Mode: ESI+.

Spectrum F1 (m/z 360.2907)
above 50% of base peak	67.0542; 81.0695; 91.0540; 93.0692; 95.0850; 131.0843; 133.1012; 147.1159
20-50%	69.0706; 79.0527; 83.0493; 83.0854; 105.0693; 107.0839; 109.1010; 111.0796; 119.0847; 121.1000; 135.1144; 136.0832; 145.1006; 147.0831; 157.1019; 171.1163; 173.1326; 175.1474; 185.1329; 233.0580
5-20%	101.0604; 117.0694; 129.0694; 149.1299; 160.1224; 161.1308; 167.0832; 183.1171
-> Tentative composition C23H38NO2+. (p = 0.81).
Peaks: 185.1329 C14H17+ | 183.1171 C14H15+ | 175.1474 C13H19+ | 173.1326 C13H17+ | 171.1163 C13H15+ | 147.1159 C11H15+ | 145.1006 C11H13+ | 133.1012 C10H13+ | 131.0843 C10H11+ | 129.0694 C10H9+ | 121.1000 C9H13+ | 119.0847 C9H11+ | 117.0694 C9H9+ | 111.0796 C7H11O+ | 109.1010 C8H13+ | 105.0693 C8H9+ | 101.0604 C5H9O2+ | 95.0850 C7H11+ | 93.0692 C7H9+ | 91.0540 C7H7+ | 83.0854 C6H11+ | 83.0493 C5H7O+ | 81.0695 C6H9+ | 69.0706 C5H9+ | 67.0542 C5H7+

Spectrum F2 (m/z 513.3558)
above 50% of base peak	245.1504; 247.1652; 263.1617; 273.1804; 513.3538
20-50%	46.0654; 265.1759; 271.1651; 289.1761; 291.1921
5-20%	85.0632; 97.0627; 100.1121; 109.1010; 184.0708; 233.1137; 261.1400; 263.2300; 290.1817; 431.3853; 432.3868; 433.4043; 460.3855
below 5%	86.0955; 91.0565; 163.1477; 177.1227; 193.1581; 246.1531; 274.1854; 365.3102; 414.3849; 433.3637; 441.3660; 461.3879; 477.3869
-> Small ions: 109.1010 C8H13+, 100.1121 C6H14N+, 46.0654 C2H8N+. No confident formula. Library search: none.

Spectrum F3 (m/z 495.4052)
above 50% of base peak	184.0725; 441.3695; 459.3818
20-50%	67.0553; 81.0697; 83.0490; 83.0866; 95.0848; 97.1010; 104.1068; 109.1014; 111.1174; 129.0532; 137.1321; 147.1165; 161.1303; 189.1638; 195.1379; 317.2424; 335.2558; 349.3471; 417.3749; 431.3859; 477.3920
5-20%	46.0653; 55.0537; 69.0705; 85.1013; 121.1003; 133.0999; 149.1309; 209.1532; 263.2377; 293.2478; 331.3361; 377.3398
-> Precursor loses 2 H2O to 459.3818, C6H10O4 to 349.3471. Small ions: 147.1165 C11H15+, 137.1321 C10H17+, 121.1003 C9H13+, 109.1014 C8H13+, 104.1068 C5H14NO+, 97.1010 C7H13+, 95.0848 C7H11+, 85.1013 C6H13+, 83.0490 C5H7O+, 81.0697 C6H9+, 55.0537 C4H7+, 46.0653 C2H8N+. Possible markers: 104.1068 (choline). No confident formula. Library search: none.

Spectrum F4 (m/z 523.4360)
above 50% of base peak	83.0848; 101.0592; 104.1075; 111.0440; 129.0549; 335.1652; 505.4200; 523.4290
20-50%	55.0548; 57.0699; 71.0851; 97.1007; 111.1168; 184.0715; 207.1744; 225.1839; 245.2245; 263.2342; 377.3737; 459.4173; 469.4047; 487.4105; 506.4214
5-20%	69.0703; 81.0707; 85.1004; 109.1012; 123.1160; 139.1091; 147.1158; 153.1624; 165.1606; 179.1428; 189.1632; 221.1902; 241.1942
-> Precursor loses 3 H2O to 469.4047. Small ions: 147.1158 C11H15+, 129.0549 C6H9O3+, 123.1160 C9H15+, 111.1168 C8H15+, 111.0440 C6H7O2+, 109.1012 C8H13+, 101.0592 C5H9O2+, 97.1007 C7H13+, 85.1004 C6H13+, 83.0848 C6H11+, 71.0851 C5H11+, 69.0703 C5H9+, 57.0699 C4H9+, 55.0548 C4H7+. No confident formula. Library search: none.

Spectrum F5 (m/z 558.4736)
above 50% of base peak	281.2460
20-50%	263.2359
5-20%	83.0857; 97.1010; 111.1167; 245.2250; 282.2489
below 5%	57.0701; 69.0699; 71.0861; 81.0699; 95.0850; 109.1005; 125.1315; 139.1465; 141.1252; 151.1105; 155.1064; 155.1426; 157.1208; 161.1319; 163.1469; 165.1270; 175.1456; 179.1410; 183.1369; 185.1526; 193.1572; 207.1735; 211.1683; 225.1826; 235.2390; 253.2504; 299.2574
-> Likely formula C32H60O6 ([M+NH4]+, ion C32H64NO6+). (p = 0.79).
Peaks: 281.2460 C18H33O2+ | 263.2359 C18H31O+ | 245.2250 C18H29+ | 207.1735 C14H23O+ | 111.1167 C8H15+ | 97.1010 C7H13+ | 83.0857 C6H11+ | 57.0701 C4H9+

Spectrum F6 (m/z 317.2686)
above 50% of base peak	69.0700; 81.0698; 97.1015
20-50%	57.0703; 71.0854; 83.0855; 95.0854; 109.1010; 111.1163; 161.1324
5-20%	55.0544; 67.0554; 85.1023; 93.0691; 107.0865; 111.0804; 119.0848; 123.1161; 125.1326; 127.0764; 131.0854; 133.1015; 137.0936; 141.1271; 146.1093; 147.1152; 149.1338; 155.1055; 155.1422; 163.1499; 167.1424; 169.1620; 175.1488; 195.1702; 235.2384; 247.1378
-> [M+H]+ of C18H36O4; probably 9,10-Dihydroxystearic acid, CCCCCCCCC(O)C(O)CCCCCCCC(=O)O or a near isomer. (p = 0.80).
Peaks: 167.1424 C11H19O+ | 161.1324 C12H17+ | 155.1422 C10H19O+ | 155.1055 C9H15O2+ | 141.1271 C9H17O+ | 133.1015 C10H13+ | 131.0854 C10H11+ | 125.1326 C9H17+ | 123.1161 C9H15+ | 119.0848 C9H11+ | 111.1163 C8H15+ | 111.0804 C7H11O+ | 109.1010 C8H13+ | 97.1015 C7H13+ | 95.0854 C7H11+ | 93.0691 C7H9+ | 83.0855 C6H11+ | 81.0698 C6H9+ | 71.0854 C5H11+ | 69.0700 C5H9+ | 57.0703 C4H9+ | 55.0544 C4H7+

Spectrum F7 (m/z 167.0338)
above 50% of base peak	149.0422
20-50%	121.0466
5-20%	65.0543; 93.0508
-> Likely siloxane background ion. (p = 0.95).

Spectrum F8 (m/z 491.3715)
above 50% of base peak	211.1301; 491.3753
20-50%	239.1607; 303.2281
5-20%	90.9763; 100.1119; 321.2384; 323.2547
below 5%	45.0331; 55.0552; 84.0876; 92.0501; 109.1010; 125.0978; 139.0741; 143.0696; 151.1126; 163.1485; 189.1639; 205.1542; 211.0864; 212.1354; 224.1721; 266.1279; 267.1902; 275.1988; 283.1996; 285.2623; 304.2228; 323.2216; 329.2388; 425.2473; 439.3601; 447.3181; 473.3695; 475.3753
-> Small ions: 109.1010 C8H13+, 100.1119 C6H14N+. No confident formula. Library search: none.

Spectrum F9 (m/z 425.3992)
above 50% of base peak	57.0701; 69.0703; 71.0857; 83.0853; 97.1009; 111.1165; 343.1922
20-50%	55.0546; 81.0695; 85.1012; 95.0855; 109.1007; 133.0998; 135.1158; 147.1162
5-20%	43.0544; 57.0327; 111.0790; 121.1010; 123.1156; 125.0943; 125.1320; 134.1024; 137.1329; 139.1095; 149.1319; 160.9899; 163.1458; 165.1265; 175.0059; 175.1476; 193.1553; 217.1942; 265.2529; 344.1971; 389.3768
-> Likely formula C27H52O3 ([M+H]+, ion C27H53O3+). (p = 0.76).
Peaks: 389.3768 C27H49O+ | 265.2529 C18H33O+ | 217.1942 C16H25+ | 175.1476 C13H19+ | 165.1265 C11H17O+ | 149.1319 C11H17+ | 147.1162 C11H15+ | 137.1329 C10H17+ | 135.1158 C10H15+ | 125.1320 C9H17+ | 123.1156 C9H15+ | 121.1010 C9H13+ | 111.1165 C8H15+ | 109.1007 C8H13+ | 97.1009 C7H13+ | 95.0855 C7H11+ | 85.1012 C6H13+ | 83.0853 C6H11+ | 81.0695 C6H9+ | 71.0857 C5H11+ | 69.0703 C5H9+ | 57.0701 C4H9+ | 57.0327 C3H5O+ | 55.0546 C4H7+ | 43.0544 C3H7+

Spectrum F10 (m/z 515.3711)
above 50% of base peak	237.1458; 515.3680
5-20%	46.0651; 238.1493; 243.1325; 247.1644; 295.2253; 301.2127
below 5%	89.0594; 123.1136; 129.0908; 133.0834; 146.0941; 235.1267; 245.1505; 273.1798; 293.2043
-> Tentative composition C30H52NaO5+. (p = 0.51).
Peaks: 515.3680 C30H52NaO5+ (precursor) | 301.2127 C18H30NaO2+ | 295.2253 C18H31O3+ | 237.1458 C12H22NaO3+

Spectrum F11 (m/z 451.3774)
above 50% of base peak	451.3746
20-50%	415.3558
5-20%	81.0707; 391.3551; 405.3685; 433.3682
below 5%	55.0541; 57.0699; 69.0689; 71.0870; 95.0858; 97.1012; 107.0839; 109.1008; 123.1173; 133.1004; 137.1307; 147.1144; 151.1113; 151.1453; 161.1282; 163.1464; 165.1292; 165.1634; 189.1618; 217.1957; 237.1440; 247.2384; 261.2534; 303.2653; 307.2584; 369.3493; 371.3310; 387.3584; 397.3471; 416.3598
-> Tentative composition C28H51O4+. (p = 0.69).
Peaks: 451.3746 C28H51O4+ (precursor) | 433.3682 C28H49O3+ | 415.3558 C28H47O2+ | 397.3471 C28H45O+ | 391.3551 C26H47O2+ | 371.3310 C26H43O+ | 369.3493 C27H45+ | 165.1634 C12H21+ | 151.1113 C10H15O+ | 133.1004 C10H13+ | 123.1173 C9H15+ | 109.1008 C8H13+ | 97.1012 C7H13+ | 95.0858 C7H11+ | 69.0689 C5H9+ | 57.0699 C4H9+ | 55.0541 C4H7+

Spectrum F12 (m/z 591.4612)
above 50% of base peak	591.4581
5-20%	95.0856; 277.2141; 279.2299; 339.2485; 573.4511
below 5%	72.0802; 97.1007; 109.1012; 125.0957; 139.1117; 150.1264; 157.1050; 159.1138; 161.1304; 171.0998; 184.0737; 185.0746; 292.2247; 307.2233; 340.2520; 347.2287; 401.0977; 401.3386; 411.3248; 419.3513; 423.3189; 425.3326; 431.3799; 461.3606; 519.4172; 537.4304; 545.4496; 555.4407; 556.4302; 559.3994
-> Precursor loses H2O to 573.4511, 2 H2O to 555.4407. Small ions: 139.1117 C9H15O+, 125.0957 C8H13O+, 109.1012 C8H13+, 97.1007 C7H13+, 95.0856 C7H11+, 72.0802 C4H10N+. No confident formula. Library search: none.

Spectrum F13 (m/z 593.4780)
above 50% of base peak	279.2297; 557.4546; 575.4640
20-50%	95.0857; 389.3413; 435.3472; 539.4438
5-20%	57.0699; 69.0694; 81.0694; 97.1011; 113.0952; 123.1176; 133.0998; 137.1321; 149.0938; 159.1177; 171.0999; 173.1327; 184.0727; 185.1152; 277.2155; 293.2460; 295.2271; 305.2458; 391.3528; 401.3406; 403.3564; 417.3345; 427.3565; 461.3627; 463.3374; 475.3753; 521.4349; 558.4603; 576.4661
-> Tentative composition C36H65O6+. (p = 0.74).
Peaks: 575.4640 C36H63O5+ | 557.4546 C36H61O4+ | 539.4438 C36H59O3+ | 521.4349 C36H57O2+ | 475.3753 C30H51O4+ | 461.3627 C29H49O4+ | 435.3472 C27H47O4+ | 417.3345 C27H45O3+ | 403.3564 C27H47O2+ | 401.3406 C27H45O2+ | 389.3413 C26H45O2+ | 305.2458 C20H33O2+ | 295.2271 C18H31O3+ | 293.2460 C19H33O2+ | 277.2155 C18H29O2+ | 173.1327 C13H17+ | 137.1321 C10H17+ | 113.0952 C7H13O+ | 97.1011 C7H13+ | 95.0857 C7H11+ | 81.0694 C6H9+ | 69.0694 C5H9+ | 57.0699 C4H9+

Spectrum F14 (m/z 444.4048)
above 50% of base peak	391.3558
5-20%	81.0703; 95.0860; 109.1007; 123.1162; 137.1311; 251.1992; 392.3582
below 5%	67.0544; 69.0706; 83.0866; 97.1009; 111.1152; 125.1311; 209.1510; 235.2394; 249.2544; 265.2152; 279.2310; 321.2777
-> Tentative composition C26H54NO4+. (p = 0.65).
Peaks: 391.3558 C26H47O2+ | 123.1162 C9H15+ | 109.1007 C8H13+ | 95.0860 C7H11+ | 81.0703 C6H9+ | 69.0706 C5H9+

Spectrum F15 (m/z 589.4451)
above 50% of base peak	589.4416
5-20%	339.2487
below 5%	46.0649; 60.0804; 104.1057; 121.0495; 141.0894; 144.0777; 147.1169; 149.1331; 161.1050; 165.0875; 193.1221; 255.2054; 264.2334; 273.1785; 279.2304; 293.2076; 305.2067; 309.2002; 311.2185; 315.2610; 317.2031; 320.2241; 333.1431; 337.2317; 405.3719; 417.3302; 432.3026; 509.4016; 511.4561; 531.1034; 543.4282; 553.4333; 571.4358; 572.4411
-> Small ions: 147.1169 C11H15+, 121.0495 C4H9O4+, 60.0804 C3H10N+, 46.0649 C2H8N+. No confident formula. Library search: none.

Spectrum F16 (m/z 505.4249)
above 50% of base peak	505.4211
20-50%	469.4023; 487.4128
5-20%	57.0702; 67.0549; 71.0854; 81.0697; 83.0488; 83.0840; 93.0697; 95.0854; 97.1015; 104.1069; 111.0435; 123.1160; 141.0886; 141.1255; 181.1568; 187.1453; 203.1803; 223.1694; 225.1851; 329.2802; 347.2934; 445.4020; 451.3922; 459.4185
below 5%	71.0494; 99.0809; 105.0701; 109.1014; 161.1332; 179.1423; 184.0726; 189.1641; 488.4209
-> Tentative composition C32H57O4+. (p = 0.88).
Peaks: 505.4211 C32H57O4+ (precursor) | 488.4209 C32H56O3+• | 487.4128 C32H55O3+ | 469.4023 C32H53O2+ | 459.4185 C31H55O2+ | 451.3922 C32H51O+ | 445.4020 C30H53O2+ | 347.2934 C23H39O2+ | 225.1851 C14H25O2+ | 223.1694 C14H23O2+ | 189.1641 C14H21+ | 184.0726 C9H12O4+• | 179.1423 C12H19O+ | 123.1160 C9H15+ | 111.0435 C6H7O2+ | 109.1014 C8H13+ | 105.0701 C8H9+ | 99.0809 C6H11O+ | 97.1015 C7H13+ | 95.0854 C7H11+ | 93.0697 C7H9+ | 83.0488 C5H7O+ | 81.0697 C6H9+ | 71.0854 C5H11+ | 71.0494 C4H7O+ | 67.0549 C5H7+ | 57.0702 C4H9+

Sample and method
Source: Homo sapiens
Mass spectrometer: 6545 Q-TOF LC/MS
Title: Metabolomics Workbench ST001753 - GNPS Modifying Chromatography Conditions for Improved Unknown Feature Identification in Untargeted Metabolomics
Tags: GNPS
MassIVE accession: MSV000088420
